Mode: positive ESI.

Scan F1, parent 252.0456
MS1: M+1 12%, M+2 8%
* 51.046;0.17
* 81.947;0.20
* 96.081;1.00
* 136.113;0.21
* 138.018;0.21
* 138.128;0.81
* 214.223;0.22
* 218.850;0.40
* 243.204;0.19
Unassigned. Retention time: 6.7 min. Collision energy 30.

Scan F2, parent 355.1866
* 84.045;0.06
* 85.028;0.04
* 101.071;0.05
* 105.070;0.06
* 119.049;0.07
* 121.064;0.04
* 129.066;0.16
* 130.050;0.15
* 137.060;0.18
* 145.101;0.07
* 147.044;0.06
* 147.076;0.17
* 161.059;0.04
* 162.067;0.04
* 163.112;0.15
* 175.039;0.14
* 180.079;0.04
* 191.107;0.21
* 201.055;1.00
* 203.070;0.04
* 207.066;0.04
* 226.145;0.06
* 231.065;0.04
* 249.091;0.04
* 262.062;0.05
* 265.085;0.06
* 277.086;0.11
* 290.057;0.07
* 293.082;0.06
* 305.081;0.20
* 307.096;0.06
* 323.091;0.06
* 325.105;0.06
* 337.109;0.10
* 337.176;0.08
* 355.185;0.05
Composition C17H27N2O6+; not identified further. A better scan would help confirm this. The spectrum may be mixed. Retention time: 6.6 min. Collision energy 30.

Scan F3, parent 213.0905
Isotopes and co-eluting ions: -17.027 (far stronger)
* 70.065;1.00 (C4H8N+)
* 100.022;0.02
* 112.087;0.17
* 127.039;0.03
* 141.001;0.05
* 154.086;0.09
* 158.027;0.05
* 196.064;0.17 (C6H14NO4S+)
* 213.089;0.04 (precursor)
Ion formula probably C6H17N2O4S+. A better scan would help confirm this. Retention time: 6.6 min. Collision energy 30.
Possible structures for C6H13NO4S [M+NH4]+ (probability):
  MES, O=S(=O)(O)CCN1CCOCC1: 0.25
  none of these: 0.75

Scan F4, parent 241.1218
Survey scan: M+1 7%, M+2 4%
* 95.013;0.03
* 196.064;1.00 (C6H14NO4S+)
* 241.119;0.03 (precursor)
Composition C8H21N2O4S+; not identified further. A better scan would help confirm this. Retention time: 6.6 min. Collision energy 30.

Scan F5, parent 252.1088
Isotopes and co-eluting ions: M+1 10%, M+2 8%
* 55.055;0.02
* 61.011;0.14 (C2H5S+)
* 69.070;0.09 (C5H9+)
* 79.054;0.02
* 82.065;0.06 (C5H8N+)
* 83.073;0.15
* 93.070;0.03
* 95.086;0.03
* 96.081;1.00 (C6H10N+)
* 96.978;0.04 (CH5OS2+)
* 108.081;0.04
* 110.096;0.22 (C7H12N+)
* 121.101;0.02
* 134.096;0.23 (C9H12N+)
* 136.112;0.25 (C9H14N+)
* 137.120;0.03
* 138.128;0.80 (C9H16N+)
* 170.100;0.18 (C9H16NS+)
* 184.116;0.32 (C10H18NS+)
* 185.123;0.10
* 202.126;0.04 (C10H20NOS+)
* 213.080;0.06
* 252.109;0.09 (precursor)
Ion formula probably C10H22NO2S2+. Another ion of the same compound would help confirm this. Retention time: 6.6 min. Collision energy 30.

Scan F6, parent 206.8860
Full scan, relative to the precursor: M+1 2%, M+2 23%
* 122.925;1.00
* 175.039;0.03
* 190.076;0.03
Likely inorganic or metal-containing ion. Retention time: 6.7 min. Collision energy 30.

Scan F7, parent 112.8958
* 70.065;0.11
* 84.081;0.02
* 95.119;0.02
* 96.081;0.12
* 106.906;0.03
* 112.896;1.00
Not annotated. Retention time: 6.8 min. Collision energy 30.

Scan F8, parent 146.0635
* 51.899;0.03
* 55.055;0.11 (C4H7+)
* 58.065;0.05 (C3H8N+)
* 61.011;0.06 (C2H5S+)
* 72.081;1.00 (C4H10N+)
* 75.092;0.05
* 82.065;0.09 (C5H8N+)
* 87.026;0.03
* 98.060;0.05 (C5H8NO+)
* 101.042;0.05 (C5H9S+)
* 108.885;0.02
* 112.112;0.25
* 118.065;0.04
* 129.037;0.03
* 129.139;0.06
* 146.061;0.26
Ion C6H12NOS+, likely [M+H]+ of C6H11NOS; structure open. The spectrum may be mixed. Retention time: 6.8 min. Collision energy 30.
Possible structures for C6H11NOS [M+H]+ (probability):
  2-propan-2-yl-1,3-thiazolidin-4-one, CC(C)C1NC(=O)CS1: 0.07
  6,6-dimethylthiomorpholin-3-one, CC1(C)CNC(=O)CS1: 0.05
  2-propyl-1,3-thiazolidin-4-one, CCCC1NC(=O)CS1: 0.04
  none of these: 0.84

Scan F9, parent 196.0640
* 81.070;0.03 (C6H9+)
* 84.045;0.03 (C4H6NO+)
* 95.086;0.03
* 100.076;0.08 (C5H10NO+)
* 114.092;0.03 (C6H12NO+)
* 196.064;1.00 (precursor)
[M+H]+ of C6H13NO4S; probably MES, O=S(=O)(O)CCN1CCOCC1 or a near isomer. The spectrum may be mixed. Retention time: 6.8 min. Collision energy 30.
Possible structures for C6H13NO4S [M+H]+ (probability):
  MES, O=S(=O)(O)CCN1CCOCC1: 0.47
  none of these: 0.53

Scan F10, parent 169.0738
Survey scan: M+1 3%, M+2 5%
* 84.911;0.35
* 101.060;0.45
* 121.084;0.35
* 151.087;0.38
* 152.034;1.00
Composition C6H14KN2O+; not identified further. Another ion of the same compound would help confirm this. Retention time: 6.8 min. Collision energy 30.

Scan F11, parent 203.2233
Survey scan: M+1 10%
* 58.065;0.04 (C3H8N+)
* 72.081;0.05 (C4H10N+)
* 84.081;0.04 (C5H10N+)
* 112.112;0.64
* 129.139;1.00 (C7H17N2+)
* 203.223;0.26 (precursor)
Ion C10H27N4+, likely [M+H]+ of C10H26N4; structure open. Likely class: Organonitrogen compounds. Retention time: 6.8 min. Collision energy 30.
Possible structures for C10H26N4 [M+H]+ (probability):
  Spermine, NCCCNCCCCNCCCN: 0.30
  none of these: 0.70

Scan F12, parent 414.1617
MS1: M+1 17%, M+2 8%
* 61.011;0.12 (C2H5S+)
* 69.070;0.03
* 82.065;0.02
* 83.073;0.14
* 85.028;0.08 (C4H5O2+)
* 95.086;0.02
* 96.081;0.65 (C6H10N+)
* 96.978;0.07 (CH5OS2+)
* 97.029;0.05 (C5H5O2+)
* 110.096;0.18 (C7H12N+)
* 134.096;0.21 (C9H12N+)
* 136.112;0.33 (C9H14N+)
* 138.128;1.00 (C9H16N+)
* 145.049;0.03
* 149.118;0.10 (C7H17O3+)
* 170.100;0.19 (C9H16NS+)
* 184.116;0.84 (C10H18NS+)
* 185.123;0.32
* 202.126;0.11 (C10H20NOS+)
* 203.110;0.05 (C10H19O2S+)
* 216.230;0.07
* 252.078;0.03
* 252.109;0.99 (C10H22NO2S2+)
Ion C16H32NO7S2+, likely [M+H]+ of C16H31NO7S2; structure open. Likely class: Organooxygen compounds. Retention time: 6.6 min. Collision energy 30.
Possible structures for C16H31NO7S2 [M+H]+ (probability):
  CS(=O)CCCCCCCCC(=NO)SC1OC(CO)C(O)C(O)C1O: 0.15
  none of these: 0.85

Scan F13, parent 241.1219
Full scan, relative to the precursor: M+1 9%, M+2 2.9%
* 196.064;1.00 (C6H14NO4S+)
* 241.119;0.06
Composition C8H21N2O4S+; not identified further. A better scan would help confirm this. Retention time: 6.6 min. Collision energy 30.

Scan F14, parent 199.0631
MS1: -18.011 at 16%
* 55.018;0.02 (C3H3O+)
* 57.034;0.04 (C3H5O+)
* 65.006;0.02 (CH5OS+)
* 69.034;0.07 (C4H5O+)
* 70.065;0.01
* 71.013;0.02 (C3H3O2+)
* 71.049;0.09 (C4H7O+)
* 73.028;0.01
* 74.096;0.02
* 81.034;0.08 (C5H5O+)
* 82.041;0.01
* 85.028;0.01 (C4H5O2+)
* 86.032;0.01
* 99.044;0.17 (C5H7O2+)
* 100.052;0.01
* 100.076;0.02
* 101.079;0.05
* 112.050;0.01
* 115.095;0.03
* 117.055;0.06 (C5H9O3+)
* 135.065;0.01 (C5H11O4+)
* 155.037;0.01 (C4H11O4S+)
* 155.070;0.01
* 163.042;0.02 (C6H11O3S+)
* 163.086;0.01
* 174.972;0.01
* 181.053;0.06 (C6H13O4S+)
* 181.109;0.01
* 199.063;1.00 (precursor)
Ion formula probably C6H15O5S+. Retention time: 6.6 min. Collision energy 30.
Possible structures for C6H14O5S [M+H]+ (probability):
  5-methylsulfanyloxypentane-1,2,3,4-tetrol, CSOCC(O)C(O)C(O)CO: 0.19
  CS(=O)CC(O)C(O)C(O)CO (in silico): 0.11
  none of these: 0.70

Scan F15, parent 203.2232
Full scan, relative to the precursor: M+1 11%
* 58.065;0.04 (C3H8N+)
* 72.081;0.05 (C4H10N+)
* 84.081;0.04 (C5H10N+)
* 112.112;0.60
* 129.139;1.00 (C7H17N2+)
* 139.131;0.03
* 203.223;0.27 (precursor)
Ion C10H27N4+, likely [M+H]+ of C10H26N4; structure open. Retention time: 6.7 min. Collision energy 30.
Possible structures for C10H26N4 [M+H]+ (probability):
  Spermine, NCCCNCCCCNCCCN: 0.30
  none of these: 0.70

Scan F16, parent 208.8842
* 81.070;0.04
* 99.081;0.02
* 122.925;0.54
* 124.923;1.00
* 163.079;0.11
Likely inorganic or metal-containing ion. Retention time: 6.8 min. Collision energy 30.

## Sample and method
Organism or sample type: Arabidopsis thaliana
Acquired on: Thermo Q Exactive HF hybrid Orbitrap
Run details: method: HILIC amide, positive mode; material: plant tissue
Project: Arabidopsis Nit1 knockout metabolomics
Repository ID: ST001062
